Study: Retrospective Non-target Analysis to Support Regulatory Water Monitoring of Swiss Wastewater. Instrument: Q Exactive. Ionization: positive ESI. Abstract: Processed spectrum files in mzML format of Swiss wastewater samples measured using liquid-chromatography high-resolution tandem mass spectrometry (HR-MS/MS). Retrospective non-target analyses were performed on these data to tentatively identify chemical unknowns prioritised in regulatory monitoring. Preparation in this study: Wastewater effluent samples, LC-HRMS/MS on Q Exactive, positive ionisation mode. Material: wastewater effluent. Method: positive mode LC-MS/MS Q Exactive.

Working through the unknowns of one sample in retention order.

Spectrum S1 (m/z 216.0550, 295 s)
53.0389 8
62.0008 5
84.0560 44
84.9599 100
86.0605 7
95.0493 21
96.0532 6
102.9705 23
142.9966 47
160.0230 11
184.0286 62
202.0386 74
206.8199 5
Mass differences fit CH4O to 184.0286. Low-mass fragments fit 95.0493 C6H7O+, 86.0605 C4H8NO+, 84.0560 C3H6N3+, 53.0389 C4H5+. Formula: undetermined. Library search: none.

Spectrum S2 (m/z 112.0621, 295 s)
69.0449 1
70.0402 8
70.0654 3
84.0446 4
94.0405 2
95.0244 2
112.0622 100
[M+H]+ of C3H5N5; best candidate, uncertain: 1,3,5-Triazine-2,4-diamine, Nc1ncnc(N)n1.

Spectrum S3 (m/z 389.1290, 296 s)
69.0703 7 C5H9+
101.0599 8 C5H9O2+
111.0447 15 C6H7O2+
127.0504 25 C5H7N2O2+
129.0525 63 C4H10NaO3+
149.0240 22 C8H5O3+
184.0577 12
196.0335 38 C5H7N3NaO4+
225.0599 20 C6H10N4NaO4+
241.0793 30
249.7787 7
259.0909 100 C8H16N2NaO6+
314.0962 7 C10H17N3NaO7+
389.1295 19 C12H22N4NaO9+ precursor
[M+Na]+ of C12H22N4O9; best candidate, uncertain: CCOC(=O)NNC(=O)OCCOCCOC(=O)NNC(=O)OCC. (p = 0.56).
Possible structures for C12H22N4O9 [M+Na]+ (probability): CCOC(=O)NNC(=O)OCCOCCOC(=O)NNC(=O)OCC 0.56; other 0.44

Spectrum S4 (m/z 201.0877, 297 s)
70.0289 12 C3H4NO+
81.0704 13 C6H9+
83.0606 10 C4H7N2+
101.0602 19 C5H9O2+
112.0763 19 C6H10NO+
113.0348 34 C4H5N2O2+
114.0556 66 C5H8NO2+
114.0778 100
126.0777 10
127.0507 13 C5H7N2O2+
141.0775 18
143.0460 15 C5H7N2O3+
155.0824 12 C7H11N2O2+
172.9537 12
Tentative composition C8H13N2O4+. (p = 0.56)

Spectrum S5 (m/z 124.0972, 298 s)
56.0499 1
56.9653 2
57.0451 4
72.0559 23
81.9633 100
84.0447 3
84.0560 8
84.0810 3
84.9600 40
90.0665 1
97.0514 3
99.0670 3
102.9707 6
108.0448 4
Formula: undetermined. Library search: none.

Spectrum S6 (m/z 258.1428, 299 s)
72.0560 6
84.0559 4
114.0778 35
114.1275 3
126.0779 100
128.0451 4
138.0779 86 C5H8N5+
169.0836 3
186.1105 11
198.1105 61
200.1353 2
Tentative composition C7H16N9O2+. (p = 0.54)

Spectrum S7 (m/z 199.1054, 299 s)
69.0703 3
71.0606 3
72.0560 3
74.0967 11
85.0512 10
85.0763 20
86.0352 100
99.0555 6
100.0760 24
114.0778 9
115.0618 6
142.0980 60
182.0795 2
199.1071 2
Low-mass fragments fit 142.0980 C6H12N3O+, 100.0760 C5H10NO+, 85.0763 C4H9N2+, 74.0967 C4H12N+. Formula: undetermined. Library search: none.

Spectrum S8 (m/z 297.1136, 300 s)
72.0559 41
85.0511 19
99.0556 10 C4H7N2O+
106.0656 15 C7H8N+
112.0621 18
114.0777 5
120.0117 14 C3H6NO2S+
140.0932 7 C5H10N5+
156.0117 6 C6H6NO2S+
184.0430 8 C8H10NO2S+
213.0699 100 C9H13N2O2S+
226.0651 22 C9H12N3O2S+
268.0874 6 C10H14N5O2S+
297.1137 98 C11H17N6O2S+ precursor
Ion C11H17N6O2S+, likely [M+H]+ of C11H16N6O2S; structure open. (p = 0.88).
Possible structures for C11H16N6O2S [M+H]+ (probability): NC1=NCN(CCS(=O)(=O)Nc2ccccc2)C(N)=N1 (in silico) 0.11; other 0.89

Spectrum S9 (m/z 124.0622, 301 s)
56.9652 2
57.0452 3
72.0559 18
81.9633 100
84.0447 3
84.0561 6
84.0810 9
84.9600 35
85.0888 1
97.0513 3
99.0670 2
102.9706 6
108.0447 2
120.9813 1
Formula: undetermined. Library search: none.

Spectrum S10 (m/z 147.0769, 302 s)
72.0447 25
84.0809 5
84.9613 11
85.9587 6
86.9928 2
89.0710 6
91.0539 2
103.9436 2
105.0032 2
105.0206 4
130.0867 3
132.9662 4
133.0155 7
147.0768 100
Ion C5H11N2O3+, likely [M+H]+ of C5H10N2O3; structure open.

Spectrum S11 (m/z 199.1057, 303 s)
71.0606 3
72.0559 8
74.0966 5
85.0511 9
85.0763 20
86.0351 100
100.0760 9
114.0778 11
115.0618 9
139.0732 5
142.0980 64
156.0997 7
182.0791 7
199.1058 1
Low-mass fragments fit 142.0980 C6H12N3O+, 100.0760 C5H10NO+, 85.0763 C4H9N2+, 74.0966 C4H12N+. Formula: undetermined. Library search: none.

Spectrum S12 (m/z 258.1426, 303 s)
59.0605 5 C2H7N2+
60.0558 4
60.9893 4
72.0557 12
110.1444 4
114.0777 34
115.9293 4
126.0777 100
138.0780 69 C5H8N5+
168.0997 4
169.0829 5
186.1104 11
198.1104 48
258.1444 6 C7H16N9O2+ precursor
Tentative composition C7H16N9O2+. (p = 0.54)

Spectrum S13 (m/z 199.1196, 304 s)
71.0606 2
72.0559 12
74.0966 7 C4H12N+
85.0511 10
85.0763 15 C4H9N2+
86.0352 100
100.0760 14 C5H10NO+
114.0778 10
115.0618 11
139.0732 9
142.0980 48 C6H12N3O+
156.0997 11
182.0791 12
199.1199 2 C8H15N4O2+ precursor
Ion C8H15N4O2+, likely [M+H]+ of C8H14N4O2; structure open. (p = 0.73)

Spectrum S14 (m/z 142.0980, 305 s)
68.0497 3 C4H6N+
70.0653 2 C4H8N+
85.0763 57 C4H9N2+
96.0447 5 C5H6NO+
96.0811 9
97.0652 2
100.0247 6
105.0033 4
110.0088 3
112.0620 3
124.0872 2
124.1121 3
128.0199 11
142.0979 100 C6H12N3O+ precursor
Ion C6H12N3O+, likely [M+H]+ of C6H11N3O; structure open. (p = 0.85)

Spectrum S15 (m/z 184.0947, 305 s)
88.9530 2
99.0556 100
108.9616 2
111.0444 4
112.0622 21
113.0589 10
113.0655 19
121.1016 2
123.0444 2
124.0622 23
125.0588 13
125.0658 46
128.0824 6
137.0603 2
Low-mass fragments fit 128.0824 C5H10N3O+. Formula: undetermined. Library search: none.

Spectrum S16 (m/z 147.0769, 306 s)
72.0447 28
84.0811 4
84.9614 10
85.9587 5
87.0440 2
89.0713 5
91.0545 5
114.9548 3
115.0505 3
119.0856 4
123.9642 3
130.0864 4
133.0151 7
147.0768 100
Ion C5H11N2O3+, likely [M+H]+ of C5H10N2O3; structure open.

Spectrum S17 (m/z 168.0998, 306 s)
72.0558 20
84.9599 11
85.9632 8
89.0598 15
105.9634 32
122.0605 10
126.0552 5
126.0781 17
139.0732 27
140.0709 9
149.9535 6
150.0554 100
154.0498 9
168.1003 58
Tentative composition C5H10N7+. This spectrum alone may not be enough to confirm it.

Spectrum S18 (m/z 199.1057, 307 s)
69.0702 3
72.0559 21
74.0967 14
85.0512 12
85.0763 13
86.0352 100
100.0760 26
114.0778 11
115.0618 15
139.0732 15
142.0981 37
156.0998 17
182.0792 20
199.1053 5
Mass differences fit NH3 to 182.0792, HNCO to 156.0998. Low-mass fragments fit 142.0981 C6H12N3O+, 100.0760 C5H10NO+, 85.0763 C4H9N2+, 74.0967 C4H12N+. Formula: undetermined. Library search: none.

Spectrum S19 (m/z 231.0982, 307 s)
72.0559 100
84.0810 49 C5H10N+
84.9600 35
85.0399 76 C3H5N2O+
86.0602 37 C4H8NO+
87.0443 86 C4H7O2+
99.0556 27 C4H7N2O+
113.0350 89 C4H5N2O2+
126.0920 39 C7H12NO+
127.0879 32 C6H11N2O+
130.0865 69 C6H12NO2+
139.0396 34 C7H7O3+
141.0013 61
158.0276 46
The ion is C9H15N2O5+. (p = 0.97)

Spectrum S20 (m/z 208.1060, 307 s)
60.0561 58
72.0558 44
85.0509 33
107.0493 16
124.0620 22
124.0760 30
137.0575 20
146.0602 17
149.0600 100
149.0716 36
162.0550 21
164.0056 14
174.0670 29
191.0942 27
Low-mass fragments fit 124.0760 C7H10NO+, 72.0558 C2H6N3+. Formula: undetermined. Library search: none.

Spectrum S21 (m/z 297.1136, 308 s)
72.0559 39
85.0511 19
106.0654 14 C7H8N+
112.0621 19
114.0778 5
120.0117 12 C3H6NO2S+
140.0935 8 C5H10N5+
156.0118 6 C6H6NO2S+
184.0432 7 C8H10NO2S+
201.0696 3
213.0698 98 C9H13N2O2S+
226.0650 20 C9H12N3O2S+
268.0869 6 C10H14N5O2S+
297.1136 100 C11H17N6O2S+ precursor
Ion C11H17N6O2S+, likely [M+H]+ of C11H16N6O2S; structure open. (p = 0.88).
Possible structures for C11H16N6O2S [M+H]+ (probability): NC1=NCN(CCS(=O)(=O)Nc2ccccc2)C(N)=N1 (in silico) 0.11; other 0.89

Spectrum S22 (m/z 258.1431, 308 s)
72.0559 13
114.0778 36
126.0778 100
138.0778 77 C5H8N5+
139.0732 6
144.0889 6
186.1111 15
198.1106 48
Tentative composition C7H16N9O2+. (p = 0.54)

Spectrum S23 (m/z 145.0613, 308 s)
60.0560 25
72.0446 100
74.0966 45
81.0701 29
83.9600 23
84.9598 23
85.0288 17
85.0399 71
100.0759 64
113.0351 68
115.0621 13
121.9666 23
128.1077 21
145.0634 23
Ion C5H9N2O3+, likely [M+H]+ of C5H8N2O3; structure open.

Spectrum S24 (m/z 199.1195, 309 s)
69.0702 5 C5H9+
72.0559 24
74.0967 22 C4H12N+
85.0511 14
85.0763 11 C4H9N2+
86.0352 100
100.0760 46 C5H10NO+
114.0778 10
115.0618 16
139.0734 19
142.0980 36 C6H12N3O+
156.0998 21
181.0984 4
182.0792 24
Ion C8H15N4O2+, likely [M+H]+ of C8H14N4O2; structure open. (p = 0.73)

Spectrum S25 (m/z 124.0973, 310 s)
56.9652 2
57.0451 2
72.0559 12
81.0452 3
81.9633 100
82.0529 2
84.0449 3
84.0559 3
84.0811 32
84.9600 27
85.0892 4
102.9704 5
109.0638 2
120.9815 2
Formula: undetermined. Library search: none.

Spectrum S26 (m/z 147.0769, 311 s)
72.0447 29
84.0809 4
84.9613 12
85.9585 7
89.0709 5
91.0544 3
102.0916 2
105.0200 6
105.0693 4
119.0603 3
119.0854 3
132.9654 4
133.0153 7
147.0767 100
Ion C5H11N2O3+, likely [M+H]+ of C5H10N2O3; structure open.

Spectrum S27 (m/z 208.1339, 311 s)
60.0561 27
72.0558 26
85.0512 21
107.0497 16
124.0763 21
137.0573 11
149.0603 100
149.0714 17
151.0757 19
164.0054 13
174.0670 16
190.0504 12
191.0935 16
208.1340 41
The ion is C12H18NO2+.

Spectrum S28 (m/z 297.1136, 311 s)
72.0559 38
85.0511 20
106.0655 14 C7H8N+
112.0621 18
114.0777 5
120.0117 11 C3H6NO2S+
140.0934 9 C5H10N5+
156.0119 6 C6H6NO2S+
184.0432 7 C8H10NO2S+
201.0696 4
213.0699 100 C9H13N2O2S+
226.0650 20 C9H12N3O2S+
268.0869 6 C10H14N5O2S+
297.1136 100 C11H17N6O2S+ precursor
Ion C11H17N6O2S+, likely [M+H]+ of C11H16N6O2S; structure open. (p = 0.88).
Possible structures for C11H16N6O2S [M+H]+ (probability): NC1=NCN(CCS(=O)(=O)Nc2ccccc2)C(N)=N1 (in silico) 0.11; other 0.89

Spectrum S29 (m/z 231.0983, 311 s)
72.0559 90
84.0810 23 C5H10N+
85.0399 23 C3H5N2O+
86.0604 46 C4H8NO+
87.0444 24 C4H7O2+
99.0556 43 C4H7N2O+
113.0350 50 C4H5N2O2+
114.0553 51 C5H8NO2+
127.0507 43 C5H7N2O2+
141.0013 22
157.0616 42 C6H9N2O3+
171.0771 21 C7H11N2O3+
196.1344 22
214.1442 100
The ion is C9H15N2O5+. A better scan would help confirm this. (p = 0.95)
